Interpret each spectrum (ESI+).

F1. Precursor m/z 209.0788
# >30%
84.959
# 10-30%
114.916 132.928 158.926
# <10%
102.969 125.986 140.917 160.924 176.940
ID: Best ion formula, uncertain: C9H14NaO4+. Another ion of the same compound would help confirm this. Much of the strong signal is not assigned to this ion. Observed at 0.2 min.

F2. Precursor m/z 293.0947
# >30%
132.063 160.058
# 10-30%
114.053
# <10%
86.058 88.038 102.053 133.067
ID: [M+H]+ of C10H16N2O8, probably EDTA, O=C(O)CN(CCN(CC(=O)O)CC(=O)O)CC(=O)O. Observed at 0.3 min.
Peak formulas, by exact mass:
86.058 C4H8NO+
88.038 C3H6NO2+
102.053 C4H8NO2+
114.053 C5H8NO2+
132.063 C5H10NO3+
160.058 C6H10NO4+
Structure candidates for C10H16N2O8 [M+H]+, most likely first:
EDTA, O=C(O)CN(CCN(CC(=O)O)CC(=O)O)CC(=O)O (80%)
CC(=O)ON(CCN(CC(=O)O)CC(=O)O)CC(=O)O (5%)
O=CC(O)N(CCN(CC(=O)O)CC(=O)O)CC(=O)O (5%)
something else (10%)

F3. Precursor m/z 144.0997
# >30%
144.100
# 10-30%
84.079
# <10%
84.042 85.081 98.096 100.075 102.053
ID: Neutral losses: C3H6 to 102.053, C2H4O2 to 84.079. By mass alone: 102.053 C4H8NO2+, 98.096 C6H12N+, 84.079 C5H10N+. Possible markers: 84.079 (lysine or pipecolate immonium). Observed at 0.3 min.

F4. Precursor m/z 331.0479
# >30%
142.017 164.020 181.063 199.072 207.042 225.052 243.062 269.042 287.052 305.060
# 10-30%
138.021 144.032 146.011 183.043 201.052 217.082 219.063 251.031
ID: Likely calcium adduct ion: CaC15H15O6+. Observed at 0.3 min.

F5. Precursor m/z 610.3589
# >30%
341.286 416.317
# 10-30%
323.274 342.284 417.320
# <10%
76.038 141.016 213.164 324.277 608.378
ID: Tentatively CC(CCC(=O)NCC(=O)O)C1CCC2C3CCC4CC(OC5OC(C(=O)O)C(O)C(O)C5O)CCC4(C)C3CCC12C or a related isomer (C32H51NO10, [M+H]+). Class: Steroids and steroid derivatives. Observed at 5.7 min.
Peak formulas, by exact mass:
76.038 C2H6NO2+
141.016 C6H5O4+
213.164 C16H21+
323.274 C24H35+
416.317 C26H42NO3+
Structure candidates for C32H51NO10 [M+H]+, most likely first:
CC(CCC(=O)NCC(=O)O)C1CCC2C3CCC4CC(OC5OC(C(=O)O)C(O)C(O)C5O)CCC4(C)C3CCC12C (59%)
something else (41%)

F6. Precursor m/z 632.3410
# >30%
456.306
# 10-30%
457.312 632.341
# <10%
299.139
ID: Tentatively CC(CCC(=O)NCC(=O)O)C1CCC2C3CCC4CC(OC5OC(C(=O)O)C(O)C(O)C5O)CCC4(C)C3CCC12C or a related isomer (C32H51NO10, [M+Na]+). Observed at 5.7 min.
Peak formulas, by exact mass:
456.306 C26H43NNaO4+
632.341 C32H51NNaO10+ (precursor)
Structure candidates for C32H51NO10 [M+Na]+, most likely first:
CC(CCC(=O)NCC(=O)O)C1CCC2C3CCC4CC(OC5OC(C(=O)O)C(O)C(O)C5O)CCC4(C)C3CCC12C (40%)
something else (60%)

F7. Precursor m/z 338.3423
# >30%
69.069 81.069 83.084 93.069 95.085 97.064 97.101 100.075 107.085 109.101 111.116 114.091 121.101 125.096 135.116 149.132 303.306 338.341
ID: C22H44NO+; most likely C22H43NO as [M+H]+. No structure assigned. Class: Fatty Acyls. Observed at 9.7 min.
Peak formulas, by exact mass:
69.069 C5H9+
81.069 C6H9+
83.084 C6H11+
93.069 C7H9+
95.085 C7H11+
97.064 C6H9O+
97.101 C7H13+
100.075 C5H10NO+
107.085 C8H11+
109.101 C8H13+
111.116 C8H15+
114.091 C6H12NO+
121.101 C9H13+
125.096 C8H13O+
135.116 C10H15+
149.132 C11H17+
303.306 C22H39+ (H2O + NH3 lost)
338.341 C22H44NO+ (precursor)

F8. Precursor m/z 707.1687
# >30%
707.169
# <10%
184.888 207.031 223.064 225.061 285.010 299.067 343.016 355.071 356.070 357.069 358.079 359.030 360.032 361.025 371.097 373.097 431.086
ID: Reads as siloxane background ion. This scan alone may not settle the call. Observed at 10.1 min.

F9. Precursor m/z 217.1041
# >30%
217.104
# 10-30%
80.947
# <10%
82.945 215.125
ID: Reads as inorganic or metal-containing ion. This scan alone may not settle the call. Observed at 13.0 min.

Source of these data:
Species: Homo sapiens
Acquired on: maXis
Preparation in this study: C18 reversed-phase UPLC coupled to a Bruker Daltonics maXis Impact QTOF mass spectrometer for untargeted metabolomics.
Method: C18 RP-UPLC, Bruker maXis Impact
Study: ONR Fecal match - ONR Plasma match
Accession: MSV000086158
